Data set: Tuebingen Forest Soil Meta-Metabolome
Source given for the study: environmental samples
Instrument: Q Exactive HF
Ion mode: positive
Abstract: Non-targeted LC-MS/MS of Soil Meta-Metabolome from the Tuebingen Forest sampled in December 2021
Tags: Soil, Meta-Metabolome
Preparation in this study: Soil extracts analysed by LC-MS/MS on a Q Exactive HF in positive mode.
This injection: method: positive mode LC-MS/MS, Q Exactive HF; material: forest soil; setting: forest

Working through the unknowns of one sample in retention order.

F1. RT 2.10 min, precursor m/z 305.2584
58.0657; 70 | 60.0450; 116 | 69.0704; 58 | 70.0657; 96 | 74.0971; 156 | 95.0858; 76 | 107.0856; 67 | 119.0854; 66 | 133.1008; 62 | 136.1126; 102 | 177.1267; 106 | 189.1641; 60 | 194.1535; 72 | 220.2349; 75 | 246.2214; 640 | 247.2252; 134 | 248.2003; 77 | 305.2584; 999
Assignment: Ion formula probably C19H33N2O+. Confidence 0.83.

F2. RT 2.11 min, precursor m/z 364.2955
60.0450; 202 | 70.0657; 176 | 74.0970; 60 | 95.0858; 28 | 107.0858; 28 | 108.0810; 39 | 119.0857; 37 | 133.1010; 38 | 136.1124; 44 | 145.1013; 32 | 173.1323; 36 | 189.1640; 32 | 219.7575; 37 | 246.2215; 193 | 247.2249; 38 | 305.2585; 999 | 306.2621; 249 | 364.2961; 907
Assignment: Ion formula probably C21H38N3O2+. This ion alone may not settle the call. Confidence 0.88.

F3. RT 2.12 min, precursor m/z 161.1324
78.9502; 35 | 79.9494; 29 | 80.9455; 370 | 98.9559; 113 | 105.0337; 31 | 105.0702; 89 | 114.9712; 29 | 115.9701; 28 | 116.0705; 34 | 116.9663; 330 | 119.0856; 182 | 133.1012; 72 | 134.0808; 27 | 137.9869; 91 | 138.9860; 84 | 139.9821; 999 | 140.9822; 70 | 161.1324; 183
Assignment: Neutral losses: C3H6 to 119.0856. The ion is C12H17+. This ion alone may not settle the call. Some main peaks are unassigned, so the spectrum may be mixed.

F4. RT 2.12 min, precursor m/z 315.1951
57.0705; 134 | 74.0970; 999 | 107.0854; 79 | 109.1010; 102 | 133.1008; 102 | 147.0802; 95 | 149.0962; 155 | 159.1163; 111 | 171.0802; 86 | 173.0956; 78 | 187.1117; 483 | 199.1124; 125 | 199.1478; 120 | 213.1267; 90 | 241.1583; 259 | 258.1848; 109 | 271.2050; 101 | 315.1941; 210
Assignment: Neutral losses: CO2 to 271.2050. The ion is C20H27O3+. Class: Prenol lipids. Confidence 1.00.

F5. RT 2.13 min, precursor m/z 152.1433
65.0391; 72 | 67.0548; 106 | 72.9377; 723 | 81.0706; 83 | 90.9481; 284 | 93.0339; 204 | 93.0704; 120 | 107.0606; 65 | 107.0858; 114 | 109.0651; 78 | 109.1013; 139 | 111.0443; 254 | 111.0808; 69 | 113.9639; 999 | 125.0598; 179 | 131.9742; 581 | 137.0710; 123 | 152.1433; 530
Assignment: Neutral losses: C2H7N to 107.0858, C3H9N to 93.0704. Ion formula probably C10H18N+. Some main peaks are unassigned, so the spectrum may be mixed.

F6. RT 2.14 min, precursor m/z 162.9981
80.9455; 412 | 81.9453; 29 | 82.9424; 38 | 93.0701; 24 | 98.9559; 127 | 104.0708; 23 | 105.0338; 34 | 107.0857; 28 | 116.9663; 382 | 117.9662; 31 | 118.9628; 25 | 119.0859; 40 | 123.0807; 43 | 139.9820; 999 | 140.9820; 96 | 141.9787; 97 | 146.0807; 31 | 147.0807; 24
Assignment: Likely inorganic or metal-containing ion. Confidence 0.80.

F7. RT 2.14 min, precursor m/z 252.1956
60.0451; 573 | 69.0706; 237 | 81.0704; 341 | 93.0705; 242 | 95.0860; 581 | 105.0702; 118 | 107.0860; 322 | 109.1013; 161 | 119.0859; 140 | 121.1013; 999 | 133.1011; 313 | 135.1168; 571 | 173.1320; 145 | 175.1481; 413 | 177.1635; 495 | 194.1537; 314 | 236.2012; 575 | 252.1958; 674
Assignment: Neutral losses: C2H5NO2 to 177.1635. Ion formula probably C15H26NO2+. Confidence 0.72.

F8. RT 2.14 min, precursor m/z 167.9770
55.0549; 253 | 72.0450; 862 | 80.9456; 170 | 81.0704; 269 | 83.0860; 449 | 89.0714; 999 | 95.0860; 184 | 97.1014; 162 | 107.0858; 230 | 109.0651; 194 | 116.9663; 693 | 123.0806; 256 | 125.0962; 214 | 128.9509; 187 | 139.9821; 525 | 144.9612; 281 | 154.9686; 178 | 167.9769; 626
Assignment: Neutral losses: CO to 139.9821.

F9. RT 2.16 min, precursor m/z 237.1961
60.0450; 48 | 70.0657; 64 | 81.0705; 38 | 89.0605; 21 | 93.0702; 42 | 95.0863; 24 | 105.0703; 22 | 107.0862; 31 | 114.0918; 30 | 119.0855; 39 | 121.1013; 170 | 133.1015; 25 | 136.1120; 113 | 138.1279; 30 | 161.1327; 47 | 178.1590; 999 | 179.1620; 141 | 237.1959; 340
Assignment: Assigned ions: 178.1590 C12H20N+, 136.1120 C9H14N+, 93.0702 C7H9+, 70.0657 C4H8N+, 60.0450 C2H6NO+. Ion formula probably C14H25N2O+. Confidence 0.79.

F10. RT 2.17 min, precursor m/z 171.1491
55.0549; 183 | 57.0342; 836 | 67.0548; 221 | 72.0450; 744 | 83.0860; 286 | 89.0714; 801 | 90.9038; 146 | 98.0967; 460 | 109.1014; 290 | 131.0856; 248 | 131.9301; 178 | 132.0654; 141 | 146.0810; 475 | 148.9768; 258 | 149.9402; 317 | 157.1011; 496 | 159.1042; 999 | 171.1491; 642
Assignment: Ion formula probably C9H19N2O+. Confidence 0.63.

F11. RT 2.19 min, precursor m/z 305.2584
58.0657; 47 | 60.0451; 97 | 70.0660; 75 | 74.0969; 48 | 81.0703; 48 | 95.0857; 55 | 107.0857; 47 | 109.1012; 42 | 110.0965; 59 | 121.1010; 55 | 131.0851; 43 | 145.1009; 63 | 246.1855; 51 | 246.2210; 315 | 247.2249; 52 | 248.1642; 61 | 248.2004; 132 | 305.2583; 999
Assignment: Neutral losses: C3H9N to 246.1855. Ion formula probably C19H33N2O+. Confidence 0.82.

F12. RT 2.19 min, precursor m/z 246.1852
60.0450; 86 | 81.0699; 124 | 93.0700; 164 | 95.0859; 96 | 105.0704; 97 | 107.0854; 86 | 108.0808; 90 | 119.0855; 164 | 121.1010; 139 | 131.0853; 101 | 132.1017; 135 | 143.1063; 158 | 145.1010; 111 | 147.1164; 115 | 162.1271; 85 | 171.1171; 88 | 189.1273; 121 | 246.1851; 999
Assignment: Ion formula probably C16H24NO+. Confidence 0.81.
Chance of each structure: CC1=CCC(C)(C)C(C#N)CC(=O)C(C)=CCC1 as [M+H]+: 5% | C=C1CCCC2(C)CCC(C(N=C=O)=C(C)C)C12 as [M+H]+: 4% | Annofoline, CC1CC23C4CCCN2CCCC3C(CC4O)C1=O as [M+H-H2O]+: 4% | none of these: 87%

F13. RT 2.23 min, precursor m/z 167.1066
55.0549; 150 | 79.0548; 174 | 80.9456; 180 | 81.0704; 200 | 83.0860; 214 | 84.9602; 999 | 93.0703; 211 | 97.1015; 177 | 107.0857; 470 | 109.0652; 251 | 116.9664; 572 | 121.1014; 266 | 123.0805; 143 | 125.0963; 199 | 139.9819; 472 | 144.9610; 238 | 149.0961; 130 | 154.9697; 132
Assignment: Neutral losses: H2O to 149.0961, C2H2O to 125.0963, C2H4O2 to 107.0857. Assigned ions: 109.0652 C7H9O+, 107.0857 C8H11+, 83.0860 C6H11+. Ion C10H15O2+, likely [M+H]+ of C10H14O2; structure open.

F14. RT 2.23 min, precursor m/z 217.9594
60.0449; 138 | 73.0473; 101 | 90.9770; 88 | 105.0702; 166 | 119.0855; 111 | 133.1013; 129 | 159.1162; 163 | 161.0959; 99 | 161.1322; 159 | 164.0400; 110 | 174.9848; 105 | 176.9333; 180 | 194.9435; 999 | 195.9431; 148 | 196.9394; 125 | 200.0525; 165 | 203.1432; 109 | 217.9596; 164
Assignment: Unassigned.

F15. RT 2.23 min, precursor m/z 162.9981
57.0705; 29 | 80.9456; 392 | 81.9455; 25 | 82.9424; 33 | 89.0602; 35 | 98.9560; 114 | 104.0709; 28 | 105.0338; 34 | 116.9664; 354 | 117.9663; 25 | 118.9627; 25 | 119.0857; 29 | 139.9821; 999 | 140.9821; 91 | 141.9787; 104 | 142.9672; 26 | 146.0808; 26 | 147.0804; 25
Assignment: Likely inorganic or metal-containing ion. Confidence 0.80.

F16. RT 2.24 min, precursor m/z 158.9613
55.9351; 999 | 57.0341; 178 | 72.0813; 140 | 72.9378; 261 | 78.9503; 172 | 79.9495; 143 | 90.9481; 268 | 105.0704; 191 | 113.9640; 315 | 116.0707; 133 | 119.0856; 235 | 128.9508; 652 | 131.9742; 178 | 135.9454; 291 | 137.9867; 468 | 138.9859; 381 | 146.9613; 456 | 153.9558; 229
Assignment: Likely inorganic or metal-containing ion. Confidence 0.80.

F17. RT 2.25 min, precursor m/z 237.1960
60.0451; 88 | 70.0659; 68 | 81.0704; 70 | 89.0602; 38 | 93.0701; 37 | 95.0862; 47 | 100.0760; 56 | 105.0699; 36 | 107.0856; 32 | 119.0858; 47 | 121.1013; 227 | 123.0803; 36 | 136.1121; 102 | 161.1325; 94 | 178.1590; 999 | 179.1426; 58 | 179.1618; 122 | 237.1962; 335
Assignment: Ion formula probably C14H25N2O+. Confidence 0.79.

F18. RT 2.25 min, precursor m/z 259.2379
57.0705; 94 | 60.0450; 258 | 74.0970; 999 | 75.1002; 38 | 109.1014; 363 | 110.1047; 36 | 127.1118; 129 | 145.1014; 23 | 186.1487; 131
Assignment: By mass alone: 127.1118 C8H15O+.

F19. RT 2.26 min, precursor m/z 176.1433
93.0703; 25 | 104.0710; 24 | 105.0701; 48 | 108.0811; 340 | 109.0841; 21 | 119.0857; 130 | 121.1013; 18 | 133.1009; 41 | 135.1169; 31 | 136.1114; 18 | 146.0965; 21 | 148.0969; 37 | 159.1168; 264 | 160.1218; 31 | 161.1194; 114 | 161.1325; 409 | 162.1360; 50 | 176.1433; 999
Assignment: Neutral losses: C5H8 to 108.0811. Fragment formulas: 119.0857 C9H11+, 108.0811 C7H10N+. The ion is C12H18N+. Confidence 0.99.

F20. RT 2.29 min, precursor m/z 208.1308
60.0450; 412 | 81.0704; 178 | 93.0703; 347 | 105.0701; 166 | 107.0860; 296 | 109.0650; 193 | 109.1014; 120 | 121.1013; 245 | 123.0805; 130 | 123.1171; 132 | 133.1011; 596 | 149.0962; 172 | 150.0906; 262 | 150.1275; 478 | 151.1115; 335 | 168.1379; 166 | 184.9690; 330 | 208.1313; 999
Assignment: Ion C10H19NNaO2+, likely [M+Na]+ of C10H19NO2; structure open. This ion alone may not settle the call. Confidence 0.76.

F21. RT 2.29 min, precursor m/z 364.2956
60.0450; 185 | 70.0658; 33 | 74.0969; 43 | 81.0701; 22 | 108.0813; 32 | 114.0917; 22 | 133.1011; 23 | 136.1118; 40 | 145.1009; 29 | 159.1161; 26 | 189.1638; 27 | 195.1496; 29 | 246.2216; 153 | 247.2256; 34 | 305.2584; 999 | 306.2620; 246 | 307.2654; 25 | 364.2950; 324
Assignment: Ion formula probably C21H38N3O2+. This ion alone may not settle the call. Confidence 0.90.

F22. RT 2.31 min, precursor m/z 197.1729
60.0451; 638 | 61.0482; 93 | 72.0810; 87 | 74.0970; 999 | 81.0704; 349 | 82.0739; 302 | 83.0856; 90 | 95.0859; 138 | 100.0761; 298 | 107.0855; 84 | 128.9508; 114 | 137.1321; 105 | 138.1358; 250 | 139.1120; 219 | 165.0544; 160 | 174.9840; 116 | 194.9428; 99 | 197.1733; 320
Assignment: By mass alone: 72.0810 C4H10N+.

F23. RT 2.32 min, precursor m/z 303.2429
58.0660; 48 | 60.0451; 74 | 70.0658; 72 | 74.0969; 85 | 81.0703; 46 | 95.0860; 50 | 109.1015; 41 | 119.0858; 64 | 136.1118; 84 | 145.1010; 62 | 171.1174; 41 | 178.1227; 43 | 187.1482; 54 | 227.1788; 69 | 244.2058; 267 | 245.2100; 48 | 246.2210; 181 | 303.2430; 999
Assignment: Ion formula probably C19H31N2O+. This ion alone may not settle the call. Confidence 0.73.

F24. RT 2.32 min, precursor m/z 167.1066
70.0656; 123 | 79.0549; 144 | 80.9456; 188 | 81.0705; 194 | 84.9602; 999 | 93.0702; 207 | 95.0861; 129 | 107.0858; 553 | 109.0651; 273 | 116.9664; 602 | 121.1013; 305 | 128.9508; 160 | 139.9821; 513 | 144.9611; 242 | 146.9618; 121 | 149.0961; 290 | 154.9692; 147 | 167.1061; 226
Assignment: Neutral losses: H2O to 149.0961, C2H4O2 to 107.0858. By mass alone: 149.0961 C10H13O+, 109.0651 C7H9O+, 107.0858 C8H11+, 93.0702 C7H9+.

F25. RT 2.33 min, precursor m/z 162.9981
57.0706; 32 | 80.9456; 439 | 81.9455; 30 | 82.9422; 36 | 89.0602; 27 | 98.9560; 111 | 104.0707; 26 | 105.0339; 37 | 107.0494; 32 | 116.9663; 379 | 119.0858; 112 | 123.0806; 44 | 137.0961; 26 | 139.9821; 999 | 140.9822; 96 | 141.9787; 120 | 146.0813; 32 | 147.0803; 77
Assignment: Likely inorganic or metal-containing ion. Confidence 0.80.
